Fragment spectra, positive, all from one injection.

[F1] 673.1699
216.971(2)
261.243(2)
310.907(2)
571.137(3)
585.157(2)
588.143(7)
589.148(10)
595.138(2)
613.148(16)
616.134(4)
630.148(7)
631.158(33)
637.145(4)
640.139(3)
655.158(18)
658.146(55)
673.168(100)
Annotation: Likely formula C39H28O11 ([M+H]+, ion C39H29O11+). (p = 0.89). Observed at 354 s.
Peak formulas, by exact mass: 571.137: C35H23O8+ loss of C4H6O3; 588.143: C35H24O9+•; 589.148: C35H25O9+ loss of C4H4O2; 595.138: C37H23O8+ loss of C2H6O3; 613.148: C37H25O9+ loss of C2H4O2; 631.158: C37H27O10+ loss of C2H2O; 655.158: C39H27O10+ loss of H2O; 658.146: C38H26O11+•; 673.168: precursor
Possible structures for C39H28O11 [M+H]+ (probability): CC(=O)c1c(C)cc2c(=O)c3c4c(=O)c5c(c(=O)c4c4c(=O)c6cc(C)c(C(C)=O)c(O)c6c(=O)c4c3c(=O)c2c1O)CC(C(C)=O)C(C)C5 (in silico) (9%); CC(=O)c1c(C)cc2c(=O)c3c4c(=O)c5cc(C)c(C(C)=O)c(O)c5c(=O)c4c4c(=O)c5c(c(=O)c4c3c(=O)c2c1O)CC(C)C(C(C)=O)C5 (in silico) (6%); CC(=O)c1c(C)cc2c(=O)c3c(c(=O)c2c1O)c1c(=O)c2c(c(=O)c1c1c(=O)c4cc(C)c(C(C)=O)c(O)c4c(=O)c13)CC(C(C)=O)C(C)C2 (in silico) (4%); something else (81%)

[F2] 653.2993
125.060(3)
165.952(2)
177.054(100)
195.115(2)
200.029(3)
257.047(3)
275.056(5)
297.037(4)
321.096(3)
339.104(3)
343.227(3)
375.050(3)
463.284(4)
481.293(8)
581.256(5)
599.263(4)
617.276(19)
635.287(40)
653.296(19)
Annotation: Losses from the precursor: H2O to 635.287, 2 H2O to 617.276. Formula: undetermined. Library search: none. Observed at 340 s.

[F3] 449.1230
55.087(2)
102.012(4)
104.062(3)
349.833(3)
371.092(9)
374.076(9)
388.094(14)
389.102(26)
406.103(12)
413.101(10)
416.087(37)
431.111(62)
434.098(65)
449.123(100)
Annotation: Likely formula C25H20O8 ([M+H]+, ion C25H21O8+). (p = 0.89). Observed at 346 s.
Peak formulas, by exact mass: 371.092: C23H15O5+ loss of C2H6O3; 388.094: C23H16O6+•; 389.102: C23H17O6+ loss of C2H4O2; 413.101: C25H17O6+ loss of 2 H2O; 416.087: C24H16O7+•; 431.111: C25H19O7+ loss of H2O; 434.098: C24H18O8+•; 449.123: precursor

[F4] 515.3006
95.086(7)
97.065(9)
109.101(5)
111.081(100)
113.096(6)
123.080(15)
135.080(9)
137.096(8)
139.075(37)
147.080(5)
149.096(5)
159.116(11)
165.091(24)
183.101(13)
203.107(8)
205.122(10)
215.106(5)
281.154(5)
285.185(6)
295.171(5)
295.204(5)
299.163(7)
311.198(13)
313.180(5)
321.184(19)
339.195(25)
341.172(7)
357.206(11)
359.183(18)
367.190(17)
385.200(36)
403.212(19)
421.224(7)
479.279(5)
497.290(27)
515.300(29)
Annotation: Likely Cucurbitacin I, CC(C)(O)C=CC(=O)C(C)(O)C1C(O)CC2(C)C3CC=C4C(C=C(O)C(=O)C4(C)C)C3(C)C(=O)CC12C or a close isomer (C30H42O7, [M+H]+). (p = 0.73). Observed at 337 s.
Peak formulas, by exact mass: 95.086: C7H11+; 97.065: C6H9O+; 109.101: C8H13+; 111.081: C7H11O+; 113.096: C7H13O+; 123.080: C8H11O+; 135.080: C9H11O+; 137.096: C9H13O+; 139.075: C8H11O2+; 147.080: C10H11O+; 149.096: C10H13O+; 159.116: C12H15+; 165.091: C10H13O2+; 183.101: C10H15O3+; 203.107: C13H15O2+; 205.122: C13H17O2+; 215.106: C14H15O2+; 281.154: C19H21O2+; 285.185: C19H25O2+; 295.171: C20H23O2+; 313.180: C20H25O3+; 321.184: C22H25O2+ loss of C8H18O5; 339.195: C22H27O3+ loss of C8H16O4; 357.206: C22H29O4+ loss of C8H14O3; 367.190: C23H27O4+ loss of C7H16O3; 385.200: C23H29O5+ loss of C7H14O2; 403.212: C23H31O6+ loss of C7H12O; 421.224: C23H33O7+ loss of C7H10; 479.279: C30H39O5+ loss of 2 H2O; 497.290: C30H41O6+ loss of H2O; 515.300: precursor
Possible structures (probability): Cucurbitacin I, CC(C)(O)C=CC(=O)C(C)(O)C1C(O)CC2(C)C3CC=C4C(C=C(O)C(=O)C4(C)C)C3(C)C(=O)CC12C as [M+H]+ (44%); 25-deacetylcucurbitacin A, CC(C)(O)C=CC(=O)C(C)(O)C1C(O)CC2(C)C3CC=C4C(CC(O)C(=O)C4(C)C)C3(CO)C(=O)CC12C as [M+H-H2O]+ (4%); something else (52%)

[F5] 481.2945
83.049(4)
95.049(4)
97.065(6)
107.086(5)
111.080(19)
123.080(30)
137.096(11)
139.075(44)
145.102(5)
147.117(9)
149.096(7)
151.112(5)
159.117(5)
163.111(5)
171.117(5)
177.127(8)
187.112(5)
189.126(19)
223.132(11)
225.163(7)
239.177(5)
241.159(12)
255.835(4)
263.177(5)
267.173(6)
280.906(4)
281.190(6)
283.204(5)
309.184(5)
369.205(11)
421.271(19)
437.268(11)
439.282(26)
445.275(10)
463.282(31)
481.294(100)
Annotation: Tentatively Cucurbitacin D, CC(C)(O)C=CC(=O)C(C)(O)C1C(O)CC2(C)C3CC=C4C(CC(O)C(=O)C4(C)C)C3(C)C(=O)CC12C or a related isomer (C30H44O7, [M+H-2H2O]+). Likely class: Steroids and steroid derivatives. (p = 0.58). Observed at 348 s.
Peak formulas, by exact mass: 83.049: C5H7O+; 95.049: C6H7O+; 97.065: C6H9O+; 107.086: C8H11+; 111.080: C7H11O+; 123.080: C8H11O+; 137.096: C9H13O+; 139.075: C8H11O2+; 145.102: C11H13+; 147.117: C11H15+; 149.096: C10H13O+; 151.112: C10H15O+; 159.117: C12H15+; 163.111: C11H15O+; 171.117: C13H15+; 177.127: C12H17O+; 187.112: C13H15O+; 223.132: C13H19O3+; 225.163: C17H21+; 241.159: C17H21O+; 281.190: C20H25O+; 309.184: C21H25O2+ loss of C9H16O3; 369.205: C23H29O4+ loss of C7H12O; 437.268: C28H37O4+ loss of C2H4O; 445.275: C30H37O3+ loss of 2 H2O; 463.282: C30H39O4+ loss of H2O; 481.294: precursor
Possible structures (probability): Cucurbitacin D, CC(C)(O)C=CC(=O)C(C)(O)C1C(O)CC2(C)C3CC=C4C(CC(O)C(=O)C4(C)C)C3(C)C(=O)CC12C as [M+H-2H2O]+ (16%); C=C(C)C=CC(=O)C(C)(O)C1C(O)CC2(C)C3CC=C4C(CC(O)C(=O)C4(C)C)C3(C)C(=O)CC12C as [M+H-H2O]+ (15%); something else (69%)

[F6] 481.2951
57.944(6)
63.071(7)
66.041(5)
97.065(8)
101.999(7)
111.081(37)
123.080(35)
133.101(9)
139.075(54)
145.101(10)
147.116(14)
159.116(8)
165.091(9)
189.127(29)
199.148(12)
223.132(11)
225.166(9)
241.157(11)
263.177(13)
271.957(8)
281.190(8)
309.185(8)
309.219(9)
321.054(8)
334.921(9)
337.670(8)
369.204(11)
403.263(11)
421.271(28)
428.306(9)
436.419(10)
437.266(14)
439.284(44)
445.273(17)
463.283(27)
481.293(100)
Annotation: Tentatively Cucurbitacin D, CC(C)(O)C=CC(=O)C(C)(O)C1C(O)CC2(C)C3CC=C4C(CC(O)C(=O)C4(C)C)C3(C)C(=O)CC12C or a related isomer (C30H44O7, [M+H-2H2O]+). (p = 0.57). Observed at 354 s.
Peak formulas, by exact mass: 97.065: C6H9O+; 111.081: C7H11O+; 123.080: C8H11O+; 133.101: C10H13+; 139.075: C8H11O2+; 145.101: C11H13+; 147.116: C11H15+; 159.116: C12H15+; 165.091: C10H13O2+; 189.127: C13H17O+; 199.148: C15H19+; 281.190: C20H25O+; 309.185: C21H25O2+ loss of C9H16O3; 403.263: C28H35O2+ loss of C2H6O3; 439.284: C28H39O4+ loss of C2H2O; 445.273: C30H37O3+ loss of 2 H2O; 463.283: C30H39O4+ loss of H2O; 481.293: precursor
Possible structures (probability): Cucurbitacin D, CC(C)(O)C=CC(=O)C(C)(O)C1C(O)CC2(C)C3CC=C4C(CC(O)C(=O)C4(C)C)C3(C)C(=O)CC12C as [M+H-2H2O]+ (16%); C=C(C)C=CC(=O)C(C)(O)C1C(O)CC2(C)C3CC=C4C(CC(O)C(=O)C4(C)C)C3(C)C(=O)CC12C as [M+H-H2O]+ (15%); something else (69%)

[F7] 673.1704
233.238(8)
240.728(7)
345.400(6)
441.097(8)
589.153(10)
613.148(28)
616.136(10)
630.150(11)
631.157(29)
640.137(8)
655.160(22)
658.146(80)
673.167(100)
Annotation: Likely formula C39H28O11 ([M+H]+, ion C39H29O11+). (p = 0.89). Observed at 353 s.
Peak formulas, by exact mass: 441.097: C26H17O7+; 589.153: C35H25O9+ loss of C4H4O2; 613.148: C37H25O9+ loss of C2H4O2; 616.136: C36H24O10+•; 630.150: C37H26O10+•; 631.157: C37H27O10+ loss of C2H2O; 640.137: C38H24O10+•; 655.160: C39H27O10+ loss of H2O; 658.146: C38H26O11+•; 673.167: precursor
Possible structures for C39H28O11 [M+H]+ (probability): CC(=O)c1c(C)cc2c(=O)c3c4c(=O)c5c(c(=O)c4c4c(=O)c6cc(C)c(C(C)=O)c(O)c6c(=O)c4c3c(=O)c2c1O)CC(C(C)=O)C(C)C5 (in silico) (9%); CC(=O)c1c(C)cc2c(=O)c3c4c(=O)c5cc(C)c(C(C)=O)c(O)c5c(=O)c4c4c(=O)c5c(c(=O)c4c3c(=O)c2c1O)CC(C)C(C(C)=O)C5 (in silico) (6%); CC(=O)c1c(C)cc2c(=O)c3c(c(=O)c2c1O)c1c(=O)c2c(c(=O)c1c1c(=O)c4cc(C)c(C(C)=O)c(O)c4c(=O)c13)CC(C(C)=O)C(C)C2 (in silico) (4%); something else (81%)

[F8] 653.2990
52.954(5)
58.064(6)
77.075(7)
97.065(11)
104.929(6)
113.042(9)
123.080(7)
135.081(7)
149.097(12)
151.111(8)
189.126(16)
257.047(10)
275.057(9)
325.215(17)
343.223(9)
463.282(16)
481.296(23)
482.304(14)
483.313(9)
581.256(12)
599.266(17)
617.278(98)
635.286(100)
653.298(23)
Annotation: Losses from the precursor: 2 H2O to 617.278, 3 H2O to 599.266. Fragments with one fitting formula: 149.097 C10H13O+, 135.081 C9H11O+, 97.065 C6H9O+. Formula: undetermined. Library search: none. Observed at 333 s.

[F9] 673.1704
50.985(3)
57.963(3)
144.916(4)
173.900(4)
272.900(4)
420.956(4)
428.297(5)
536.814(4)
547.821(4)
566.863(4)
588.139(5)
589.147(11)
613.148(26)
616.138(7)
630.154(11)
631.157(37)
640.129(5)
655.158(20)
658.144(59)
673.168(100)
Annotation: Likely formula C39H28O11 ([M+H]+, ion C39H29O11+). (p = 0.88). Observed at 341 s.
Peak formulas, by exact mass: 589.147: C35H25O9+ loss of C4H4O2; 613.148: C37H25O9+ loss of C2H4O2; 616.138: C36H24O10+•; 630.154: C37H26O10+•; 631.157: C37H27O10+ loss of C2H2O; 655.158: C39H27O10+ loss of H2O; 658.144: C38H26O11+•; 673.168: precursor
Possible structures for C39H28O11 [M+H]+ (probability): CC(=O)c1c(C)cc2c(=O)c3c4c(=O)c5c(c(=O)c4c4c(=O)c6cc(C)c(C(C)=O)c(O)c6c(=O)c4c3c(=O)c2c1O)CC(C(C)=O)C(C)C5 (in silico) (9%); CC(=O)c1c(C)cc2c(=O)c3c4c(=O)c5cc(C)c(C(C)=O)c(O)c5c(=O)c4c4c(=O)c5c(c(=O)c4c3c(=O)c2c1O)CC(C)C(C(C)=O)C5 (in silico) (6%); CC(=O)c1c(C)cc2c(=O)c3c(c(=O)c2c1O)c1c(=O)c2c(c(=O)c1c1c(=O)c4cc(C)c(C(C)=O)c(O)c4c(=O)c13)CC(C(C)=O)C(C)C2 (in silico) (4%); something else (81%)

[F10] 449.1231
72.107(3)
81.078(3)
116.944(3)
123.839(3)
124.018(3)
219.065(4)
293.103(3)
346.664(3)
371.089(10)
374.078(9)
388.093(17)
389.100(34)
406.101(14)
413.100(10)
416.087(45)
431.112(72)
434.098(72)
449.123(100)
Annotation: Likely formula C25H20O8 ([M+H]+, ion C25H21O8+). (p = 0.89). Observed at 344 s.
Peak formulas, by exact mass: 219.065: C12H11O4+; 374.078: C22H14O6+•; 388.093: C23H16O6+•; 416.087: C24H16O7+•; 431.112: C25H19O7+ loss of H2O; 434.098: C24H18O8+•; 449.123: precursor

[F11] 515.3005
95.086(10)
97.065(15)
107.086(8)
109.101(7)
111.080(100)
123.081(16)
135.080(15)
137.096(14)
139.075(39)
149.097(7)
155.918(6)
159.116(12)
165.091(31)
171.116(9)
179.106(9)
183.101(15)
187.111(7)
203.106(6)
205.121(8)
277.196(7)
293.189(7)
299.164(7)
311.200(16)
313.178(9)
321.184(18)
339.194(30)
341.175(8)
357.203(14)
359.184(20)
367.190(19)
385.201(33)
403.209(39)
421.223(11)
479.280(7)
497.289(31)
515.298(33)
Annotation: Likely Cucurbitacin I, CC(C)(O)C=CC(=O)C(C)(O)C1C(O)CC2(C)C3CC=C4C(C=C(O)C(=O)C4(C)C)C3(C)C(=O)CC12C or a close isomer (C30H42O7, [M+H]+). (p = 0.73). Observed at 341 s.
Peak formulas, by exact mass: 95.086: C7H11+; 97.065: C6H9O+; 107.086: C8H11+; 109.101: C8H13+; 111.080: C7H11O+; 123.081: C8H11O+; 135.080: C9H11O+; 137.096: C9H13O+; 139.075: C8H11O2+; 149.097: C10H13O+; 159.116: C12H15+; 165.091: C10H13O2+; 171.116: C13H15+; 179.106: C11H15O2+; 183.101: C10H15O3+; 203.106: C13H15O2+; 277.196: C21H25+; 293.189: C21H25O+; 299.164: C19H23O3+; 311.200: C21H27O2+; 321.184: C22H25O2+ loss of C8H18O5; 341.175: C21H25O4+ loss of C9H18O3; 359.184: C21H27O5+ loss of C9H16O2; 367.190: C23H27O4+ loss of C7H16O3; 385.201: C23H29O5+ loss of C7H14O2; 421.223: C23H33O7+ loss of C7H10; 479.280: C30H39O5+ loss of 2 H2O; 497.289: C30H41O6+ loss of H2O; 515.298: precursor
Possible structures (probability): Cucurbitacin I, CC(C)(O)C=CC(=O)C(C)(O)C1C(O)CC2(C)C3CC=C4C(C=C(O)C(=O)C4(C)C)C3(C)C(=O)CC12C as [M+H]+ (44%); 25-deacetylcucurbitacin A, CC(C)(O)C=CC(=O)C(C)(O)C1C(O)CC2(C)C3CC=C4C(CC(O)C(=O)C4(C)C)C3(CO)C(=O)CC12C as [M+H-H2O]+ (4%); something else (52%)

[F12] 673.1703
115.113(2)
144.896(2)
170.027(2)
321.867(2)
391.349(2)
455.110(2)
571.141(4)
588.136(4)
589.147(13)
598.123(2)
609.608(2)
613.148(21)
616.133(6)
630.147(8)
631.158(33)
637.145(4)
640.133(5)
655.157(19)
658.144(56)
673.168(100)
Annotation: Likely formula C39H28O11 ([M+H]+, ion C39H29O11+). (p = 0.89). Observed at 341 s.
Peak formulas, by exact mass: 571.141: C35H23O8+ loss of C4H6O3; 589.147: C35H25O9+ loss of C4H4O2; 613.148: C37H25O9+ loss of C2H4O2; 631.158: C37H27O10+ loss of C2H2O; 655.157: C39H27O10+ loss of H2O; 658.144: C38H26O11+•; 673.168: precursor
Possible structures for C39H28O11 [M+H]+ (probability): CC(=O)c1c(C)cc2c(=O)c3c4c(=O)c5c(c(=O)c4c4c(=O)c6cc(C)c(C(C)=O)c(O)c6c(=O)c4c3c(=O)c2c1O)CC(C(C)=O)C(C)C5 (in silico) (9%); CC(=O)c1c(C)cc2c(=O)c3c4c(=O)c5cc(C)c(C(C)=O)c(O)c5c(=O)c4c4c(=O)c5c(c(=O)c4c3c(=O)c2c1O)CC(C)C(C(C)=O)C5 (in silico) (6%); CC(=O)c1c(C)cc2c(=O)c3c(c(=O)c2c1O)c1c(=O)c2c(c(=O)c1c1c(=O)c4cc(C)c(C(C)=O)c(O)c4c(=O)c13)CC(C(C)=O)C(C)C2 (in silico) (4%); something else (81%)

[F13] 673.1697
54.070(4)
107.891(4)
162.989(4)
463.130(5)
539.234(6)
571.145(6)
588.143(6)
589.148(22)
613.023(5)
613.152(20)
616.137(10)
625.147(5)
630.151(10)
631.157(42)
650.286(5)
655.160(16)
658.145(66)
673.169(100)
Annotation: Likely formula C39H28O11 ([M+H]+, ion C39H29O11+). (p = 0.88). Observed at 342 s.
Peak formulas, by exact mass: 589.148: C35H25O9+ loss of C4H4O2; 613.152: C37H25O9+ loss of C2H4O2; 616.137: C36H24O10+•; 630.151: C37H26O10+•; 631.157: C37H27O10+ loss of C2H2O; 655.160: C39H27O10+ loss of H2O; 658.145: C38H26O11+•; 673.169: precursor
Possible structures for C39H28O11 [M+H]+ (probability): CC(=O)c1c(C)cc2c(=O)c3c4c(=O)c5c(c(=O)c4c4c(=O)c6cc(C)c(C(C)=O)c(O)c6c(=O)c4c3c(=O)c2c1O)CC(C(C)=O)C(C)C5 (in silico) (9%); CC(=O)c1c(C)cc2c(=O)c3c4c(=O)c5cc(C)c(C(C)=O)c(O)c5c(=O)c4c4c(=O)c5c(c(=O)c4c3c(=O)c2c1O)CC(C)C(C(C)=O)C5 (in silico) (6%); CC(=O)c1c(C)cc2c(=O)c3c(c(=O)c2c1O)c1c(=O)c2c(c(=O)c1c1c(=O)c4cc(C)c(C(C)=O)c(O)c4c(=O)c13)CC(C(C)=O)C(C)C2 (in silico) (4%); something else (81%)

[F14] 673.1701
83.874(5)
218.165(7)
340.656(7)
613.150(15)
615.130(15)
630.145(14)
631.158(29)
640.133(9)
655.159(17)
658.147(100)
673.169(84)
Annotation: Likely formula C39H28O11 ([M+H]+, ion C39H29O11+). (p = 0.88). Observed at 356 s.
Peak formulas, by exact mass: 613.150: C37H25O9+ loss of C2H4O2; 615.130: C36H23O10+ loss of C3H6O; 631.158: C37H27O10+ loss of C2H2O; 655.159: C39H27O10+ loss of H2O; 658.147: C38H26O11+•; 673.169: precursor
Possible structures for C39H28O11 [M+H]+ (probability): CC(=O)c1c(C)cc2c(=O)c3c4c(=O)c5c(c(=O)c4c4c(=O)c6cc(C)c(C(C)=O)c(O)c6c(=O)c4c3c(=O)c2c1O)CC(C(C)=O)C(C)C5 (in silico) (9%); CC(=O)c1c(C)cc2c(=O)c3c4c(=O)c5cc(C)c(C(C)=O)c(O)c5c(=O)c4c4c(=O)c5c(c(=O)c4c3c(=O)c2c1O)CC(C)C(C(C)=O)C5 (in silico) (6%); CC(=O)c1c(C)cc2c(=O)c3c(c(=O)c2c1O)c1c(=O)c2c(c(=O)c1c1c(=O)c4cc(C)c(C(C)=O)c(O)c4c(=O)c13)CC(C(C)=O)C(C)C2 (in silico) (4%); something else (81%)

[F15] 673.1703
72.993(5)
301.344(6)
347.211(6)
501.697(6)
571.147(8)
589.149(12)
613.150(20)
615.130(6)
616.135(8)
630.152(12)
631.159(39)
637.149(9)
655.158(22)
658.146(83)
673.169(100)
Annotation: Likely formula C39H28O11 ([M+H]+, ion C39H29O11+). (p = 0.89). Observed at 358 s.
Peak formulas, by exact mass: 72.993: C2HO3+; 589.149: C35H25O9+ loss of C4H4O2; 613.150: C37H25O9+ loss of C2H4O2; 615.130: C36H23O10+ loss of C3H6O; 630.152: C37H26O10+•; 631.159: C37H27O10+ loss of C2H2O; 637.149: C39H25O9+ loss of 2 H2O; 655.158: C39H27O10+ loss of H2O; 658.146: C38H26O11+•; 673.169: precursor
Possible structures for C39H28O11 [M+H]+ (probability): CC(=O)c1c(C)cc2c(=O)c3c4c(=O)c5c(c(=O)c4c4c(=O)c6cc(C)c(C(C)=O)c(O)c6c(=O)c4c3c(=O)c2c1O)CC(C(C)=O)C(C)C5 (in silico) (9%); CC(=O)c1c(C)cc2c(=O)c3c4c(=O)c5cc(C)c(C(C)=O)c(O)c5c(=O)c4c4c(=O)c5c(c(=O)c4c3c(=O)c2c1O)CC(C)C(C(C)=O)C5 (in silico) (6%); CC(=O)c1c(C)cc2c(=O)c3c(c(=O)c2c1O)c1c(=O)c2c(c(=O)c1c1c(=O)c4cc(C)c(C(C)=O)c(O)c4c(=O)c13)CC(C(C)=O)C(C)C2 (in silico) (4%); something else (81%)

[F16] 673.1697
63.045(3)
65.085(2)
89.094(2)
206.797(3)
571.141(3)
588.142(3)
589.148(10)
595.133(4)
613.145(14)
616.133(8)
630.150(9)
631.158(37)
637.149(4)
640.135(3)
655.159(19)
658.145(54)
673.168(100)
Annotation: Likely formula C39H28O11 ([M+H]+, ion C39H29O11+). Likely class: Phenanthrenes and derivatives. (p = 0.89). Observed at 355 s.
Peak formulas, by exact mass: 63.045: C2H7O2+; 571.141: C35H23O8+ loss of C4H6O3; 589.148: C35H25O9+ loss of C4H4O2; 630.150: C37H26O10+•; 631.158: C37H27O10+ loss of C2H2O; 637.149: C39H25O9+ loss of 2 H2O; 655.159: C39H27O10+ loss of H2O; 658.145: C38H26O11+•; 673.168: precursor
Possible structures for C39H28O11 [M+H]+ (probability): CC(=O)c1c(C)cc2c(=O)c3c4c(=O)c5c(c(=O)c4c4c(=O)c6cc(C)c(C(C)=O)c(O)c6c(=O)c4c3c(=O)c2c1O)CC(C(C)=O)C(C)C5 (in silico) (9%); CC(=O)c1c(C)cc2c(=O)c3c4c(=O)c5cc(C)c(C(C)=O)c(O)c5c(=O)c4c4c(=O)c5c(c(=O)c4c3c(=O)c2c1O)CC(C)C(C(C)=O)C5 (in silico) (6%); CC(=O)c1c(C)cc2c(=O)c3c(c(=O)c2c1O)c1c(=O)c2c(c(=O)c1c1c(=O)c4cc(C)c(C(C)=O)c(O)c4c(=O)c13)CC(C(C)=O)C(C)C2 (in silico) (4%); something else (81%)

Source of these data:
Organism: Phormium tenax
Instrument: Orbitrap Fusion
Run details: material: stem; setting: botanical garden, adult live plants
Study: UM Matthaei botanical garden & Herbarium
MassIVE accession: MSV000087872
